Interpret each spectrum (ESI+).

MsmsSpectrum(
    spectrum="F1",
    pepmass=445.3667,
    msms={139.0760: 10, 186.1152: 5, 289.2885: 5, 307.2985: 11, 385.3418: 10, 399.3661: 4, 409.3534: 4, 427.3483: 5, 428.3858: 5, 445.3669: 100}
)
Tentative composition C29H49O3+. This scan alone may not settle the call. Retention time: 5.0 min.

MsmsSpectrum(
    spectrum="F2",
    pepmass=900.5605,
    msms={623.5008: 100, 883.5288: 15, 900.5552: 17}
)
C47H83NO13P+; most likely C47H79O13P as [M+NH4]+. No structure assigned. Estimated probability 0.90. Retention time: 5.0 min.

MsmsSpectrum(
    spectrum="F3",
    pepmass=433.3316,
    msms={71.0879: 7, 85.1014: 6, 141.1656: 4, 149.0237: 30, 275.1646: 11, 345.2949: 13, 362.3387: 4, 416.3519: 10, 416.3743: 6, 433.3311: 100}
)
Peaks explained: 275.1646 C17H23O3+, 149.0237 C8H5O3+. C27H45O4+; most likely C27H44O4 as [M+H]+. No structure assigned. Retention time: 5.0 min.

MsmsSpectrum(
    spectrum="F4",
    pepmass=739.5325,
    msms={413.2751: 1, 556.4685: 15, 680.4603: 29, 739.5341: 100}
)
Precursor loses C3H9N to 680.4603. Likely the lipid SM 34:2;O3 (C39H77N2O7P, [M+Na]+). Estimated probability 0.89. Retention time: 5.0 min.

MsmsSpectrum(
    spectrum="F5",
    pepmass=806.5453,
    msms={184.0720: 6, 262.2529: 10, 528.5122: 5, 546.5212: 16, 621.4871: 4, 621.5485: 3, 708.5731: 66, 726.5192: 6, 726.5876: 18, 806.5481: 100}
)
Main product ions: 726.5876 C42H80NO8+, 262.2529 C18H32N+. Composition C42H80NO11S+; not identified further. Retention time: 5.0 min.

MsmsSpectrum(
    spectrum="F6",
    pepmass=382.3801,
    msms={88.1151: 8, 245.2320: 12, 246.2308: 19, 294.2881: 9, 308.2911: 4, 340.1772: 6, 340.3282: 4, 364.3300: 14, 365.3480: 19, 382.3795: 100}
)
Tentative composition C23H48N3O+. This scan alone may not settle the call. Retention time: 5.0 min.

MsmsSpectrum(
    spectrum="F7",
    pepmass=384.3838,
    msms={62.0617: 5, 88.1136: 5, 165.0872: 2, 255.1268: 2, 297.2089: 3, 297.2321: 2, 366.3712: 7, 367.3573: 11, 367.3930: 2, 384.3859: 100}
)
Precursor loses NH3 to 367.3573. Assigned ions: 367.3573 C24H47O2+, 366.3712 C24H48NO+. C24H50NO2+; most likely C24H49NO2 as [M+H]+. No structure assigned. Retention time: 5.0 min.

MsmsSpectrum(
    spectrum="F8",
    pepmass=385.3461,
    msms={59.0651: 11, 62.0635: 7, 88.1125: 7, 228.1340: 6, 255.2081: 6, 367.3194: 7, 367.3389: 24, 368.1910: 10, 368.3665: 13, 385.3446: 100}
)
Precursor loses H2O to 367.3389. C27H45O+; most likely C27H44O as [M+H]+. No structure assigned. Retention time: 5.0 min.

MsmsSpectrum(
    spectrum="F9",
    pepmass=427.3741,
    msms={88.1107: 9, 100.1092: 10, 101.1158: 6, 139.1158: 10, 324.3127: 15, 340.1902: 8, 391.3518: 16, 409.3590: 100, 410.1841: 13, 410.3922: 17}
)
Tentative composition C26H51O4+. This scan alone may not settle the call. Retention time: 5.0 min.

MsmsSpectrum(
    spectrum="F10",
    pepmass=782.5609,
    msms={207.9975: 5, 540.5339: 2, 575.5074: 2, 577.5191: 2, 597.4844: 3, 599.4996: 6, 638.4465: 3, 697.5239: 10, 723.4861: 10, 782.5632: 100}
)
Tentative composition C42H82NNaO8P+. This scan alone may not settle the call. Retention time: 5.1 min.

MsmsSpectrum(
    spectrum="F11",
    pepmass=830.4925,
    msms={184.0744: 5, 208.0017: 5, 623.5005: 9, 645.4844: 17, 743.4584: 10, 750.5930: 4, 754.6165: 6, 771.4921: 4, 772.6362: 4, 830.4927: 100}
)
Tentative composition C44H74NNaO10P+. Retention time: 5.1 min.

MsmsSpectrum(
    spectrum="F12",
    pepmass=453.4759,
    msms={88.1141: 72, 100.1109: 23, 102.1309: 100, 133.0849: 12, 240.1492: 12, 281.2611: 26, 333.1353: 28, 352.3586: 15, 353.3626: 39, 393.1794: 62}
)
Tentative composition C29H61N2O+. This scan alone may not settle the call. Retention time: 5.1 min.

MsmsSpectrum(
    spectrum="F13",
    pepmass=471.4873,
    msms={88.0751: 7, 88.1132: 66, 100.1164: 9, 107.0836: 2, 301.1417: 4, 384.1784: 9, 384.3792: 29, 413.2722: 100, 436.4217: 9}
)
By mass alone: 88.1132 C5H14N+, 88.0751 C4H10NO+. Retention time: 5.1 min.

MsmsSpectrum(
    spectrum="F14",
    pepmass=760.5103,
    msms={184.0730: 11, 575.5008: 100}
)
Fragment formulas: 575.5008 C37H67O4+, 184.0730 C5H15NO4P+. Likely the lipid PS 34:2 (C40H74NO10P, [M+H]+). Estimated probability 0.87. Retention time: 5.1 min.

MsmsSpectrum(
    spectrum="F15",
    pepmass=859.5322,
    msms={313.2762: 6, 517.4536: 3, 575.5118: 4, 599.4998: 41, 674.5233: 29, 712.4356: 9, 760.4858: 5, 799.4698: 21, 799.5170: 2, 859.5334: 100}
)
C45H80O13P+; most likely C45H79O13P as [M+H]+. No structure assigned. Estimated probability 0.73. Retention time: 5.2 min.

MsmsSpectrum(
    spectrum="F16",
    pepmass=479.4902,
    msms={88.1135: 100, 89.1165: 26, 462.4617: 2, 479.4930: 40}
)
Composition C31H63N2O+; not identified further. This scan alone may not settle the call. Retention time: 5.2 min.

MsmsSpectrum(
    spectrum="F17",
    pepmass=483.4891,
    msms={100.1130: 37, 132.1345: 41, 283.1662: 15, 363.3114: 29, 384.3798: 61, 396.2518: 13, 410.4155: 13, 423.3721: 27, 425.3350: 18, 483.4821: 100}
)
By mass alone: 100.1130 C6H14N+. Retention time: 5.2 min.

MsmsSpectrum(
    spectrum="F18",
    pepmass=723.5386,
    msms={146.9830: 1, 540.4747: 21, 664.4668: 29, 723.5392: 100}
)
Precursor loses C3H9N to 664.4668. Tentatively the lipid SM 34:2;O2 (C39H77N2O6P, [M+Na]+). Estimated probability 0.56. Retention time: 5.3 min.

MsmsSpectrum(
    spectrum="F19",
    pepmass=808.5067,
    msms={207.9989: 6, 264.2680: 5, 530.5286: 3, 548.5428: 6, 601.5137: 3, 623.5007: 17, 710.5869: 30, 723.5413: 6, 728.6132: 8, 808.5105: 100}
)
Fragment formulas: 548.5428 C36H70NO2+, 207.9989 C3H8NNaO6P+. Tentative composition C42H76NNaO10P+. Retention time: 5.4 min.

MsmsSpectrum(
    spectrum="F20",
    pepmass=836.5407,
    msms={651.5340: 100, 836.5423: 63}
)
Composition C46H79NO10P+; not identified further. Retention time: 5.4 min.

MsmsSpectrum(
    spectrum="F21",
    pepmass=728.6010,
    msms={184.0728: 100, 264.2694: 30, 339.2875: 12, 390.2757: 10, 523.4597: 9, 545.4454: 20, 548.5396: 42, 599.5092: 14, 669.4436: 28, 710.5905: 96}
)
Precursor loses H2O to 710.5905, C6H12O6 to 548.5396. Retention time: 5.5 min.

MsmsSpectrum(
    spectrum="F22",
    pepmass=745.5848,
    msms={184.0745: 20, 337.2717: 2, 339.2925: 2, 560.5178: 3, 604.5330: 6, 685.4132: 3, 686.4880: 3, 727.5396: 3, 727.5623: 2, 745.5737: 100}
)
C41H82N2O7P+; most likely C41H81N2O7P as [M+H]+. No structure assigned. Estimated probability 0.78. Retention time: 5.5 min.

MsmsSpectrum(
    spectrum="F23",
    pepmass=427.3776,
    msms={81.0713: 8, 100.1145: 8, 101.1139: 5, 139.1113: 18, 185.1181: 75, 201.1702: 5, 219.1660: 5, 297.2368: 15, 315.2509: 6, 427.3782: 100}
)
Assigned ions: 185.1181 C10H17O3+, 139.1113 C9H15O+. C26H51O4+; most likely C26H50O4 as [M+H]+. No structure assigned. Estimated probability 0.78. Retention time: 5.5 min.
Chance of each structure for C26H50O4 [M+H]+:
  0.13 bis (2ethylhexyl) sebacate, CCCCC(CC)COC(=O)CCCCCCCCC(=O)OCC(CC)CCCC
  0.04 Dioctyl sebacate, CCCCCCCCOC(=O)CCCCCCCCC(=O)OCCCCCCCC
  0.83 none of these

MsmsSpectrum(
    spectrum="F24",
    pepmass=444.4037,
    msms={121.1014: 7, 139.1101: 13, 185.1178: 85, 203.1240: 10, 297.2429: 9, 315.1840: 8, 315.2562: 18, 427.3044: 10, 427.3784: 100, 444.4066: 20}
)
Precursor loses NH3 to 427.3784. C26H54NO4+; most likely C26H50O4 as [M+NH4]+. No structure assigned. This scan alone may not settle the call. Estimated probability 0.92. Retention time: 5.5 min.
Chance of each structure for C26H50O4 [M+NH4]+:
  0.30 Dioctyl sebacate, CCCCCCCCOC(=O)CCCCCCCCC(=O)OCCCCCCCC
  0.06 bis(6-methylheptyl) decanedioate, CC(C)CCCCCOC(=O)CCCCCCCCC(=O)OCCCCCC(C)C
  0.64 none of these

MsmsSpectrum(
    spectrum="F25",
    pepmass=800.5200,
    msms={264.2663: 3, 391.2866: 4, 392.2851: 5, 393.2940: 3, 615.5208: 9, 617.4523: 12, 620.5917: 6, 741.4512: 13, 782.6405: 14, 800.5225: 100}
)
Precursor loses C3H9N to 741.4512. Tentative composition C44H76NNaO8P+. Likely class: Glycerophospholipids. This scan alone may not settle the call. Estimated probability 0.75. Retention time: 5.5 min.

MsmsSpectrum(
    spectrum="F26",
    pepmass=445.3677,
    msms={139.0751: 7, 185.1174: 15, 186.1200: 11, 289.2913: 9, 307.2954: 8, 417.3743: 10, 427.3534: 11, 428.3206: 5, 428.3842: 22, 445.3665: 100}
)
Precursor loses CO to 417.3743. Tentative composition C29H49O3+. This spectrum alone may not be enough to confirm it. Retention time: 5.6 min.

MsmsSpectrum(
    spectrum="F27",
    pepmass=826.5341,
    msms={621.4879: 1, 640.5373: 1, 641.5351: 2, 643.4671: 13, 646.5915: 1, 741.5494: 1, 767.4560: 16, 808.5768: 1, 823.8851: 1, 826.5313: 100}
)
Composition C46H78NNaO8P+; not identified further. Retention time: 5.6 min.

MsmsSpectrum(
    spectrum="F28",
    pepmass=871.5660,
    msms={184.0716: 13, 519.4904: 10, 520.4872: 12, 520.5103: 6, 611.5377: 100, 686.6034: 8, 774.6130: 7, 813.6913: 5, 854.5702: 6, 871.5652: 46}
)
C47H84O12P+; most likely C47H83O12P as [M+H]+. No structure assigned. Estimated probability 0.79. Retention time: 5.6 min.

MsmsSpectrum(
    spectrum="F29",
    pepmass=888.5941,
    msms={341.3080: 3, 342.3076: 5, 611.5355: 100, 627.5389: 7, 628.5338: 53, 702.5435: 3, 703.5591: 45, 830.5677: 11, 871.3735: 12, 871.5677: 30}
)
Precursor loses NH3 to 871.5677. Fragments: 871.5677 C47H84O12P+, 628.5338 C40H70NO4+. Tentative composition C47H87NO12P+. Estimated probability 0.82. Retention time: 5.6 min.

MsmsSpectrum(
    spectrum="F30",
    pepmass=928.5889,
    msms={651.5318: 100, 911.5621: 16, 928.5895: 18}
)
Tentatively the lipid PI 40:6 (C49H83O13P, [M+NH4]+). Estimated probability 0.58. Retention time: 5.6 min.

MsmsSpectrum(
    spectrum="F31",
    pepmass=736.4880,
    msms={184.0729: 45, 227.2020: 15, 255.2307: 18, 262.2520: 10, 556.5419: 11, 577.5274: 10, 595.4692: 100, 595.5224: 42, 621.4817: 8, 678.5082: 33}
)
Precursor loses C2H8NO4P to 595.4692. Composition C41H71NO8P+; not identified further. Retention time: 5.6 min.

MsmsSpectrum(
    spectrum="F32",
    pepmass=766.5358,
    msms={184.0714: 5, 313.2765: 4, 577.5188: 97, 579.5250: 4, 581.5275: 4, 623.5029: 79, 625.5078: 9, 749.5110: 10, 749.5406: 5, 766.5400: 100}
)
Tentative composition C43H77NO8P+. Estimated probability 0.65. Retention time: 5.6 min.

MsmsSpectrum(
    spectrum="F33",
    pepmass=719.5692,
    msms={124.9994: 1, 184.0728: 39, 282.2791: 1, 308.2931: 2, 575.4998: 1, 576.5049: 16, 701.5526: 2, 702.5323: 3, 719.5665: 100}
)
Peaks explained: 308.2931 C20H38NO+, 184.0728 C5H15NO4P+. Tentative composition C39H80N2O7P+. Estimated probability 0.65. Retention time: 5.7 min.

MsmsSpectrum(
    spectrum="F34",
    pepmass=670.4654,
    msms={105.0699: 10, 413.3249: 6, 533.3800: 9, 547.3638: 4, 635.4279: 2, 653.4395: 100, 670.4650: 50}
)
Precursor loses NH3 to 653.4395. Main product ions: 653.4395 C40H61O7+, 413.3249 C24H45O5+, 105.0699 C8H9+. Tentatively CCCCCCCCCCCCCCCCCC(=O)OCC(O)C1OC(c2ccc(C)cc2)OC2COC(c3ccc(C)cc3)OC21 or a related isomer (C40H60O7, [M+NH4]+). Estimated probability 0.59. Retention time: 5.7 min.
Chance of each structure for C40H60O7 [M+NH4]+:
  0.59 CCCCCCCCCCCCCCCCCC(=O)OCC(O)C1OC(c2ccc(C)cc2)OC2COC(c3ccc(C)cc3)OC21
  0.41 none of these

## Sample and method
Species: Mus musculus
Study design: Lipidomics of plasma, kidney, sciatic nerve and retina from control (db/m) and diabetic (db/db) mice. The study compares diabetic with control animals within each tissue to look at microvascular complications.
Genotype: db/db
Material: sciatic nerve
Health: diabetic
Enos background: +/+
Data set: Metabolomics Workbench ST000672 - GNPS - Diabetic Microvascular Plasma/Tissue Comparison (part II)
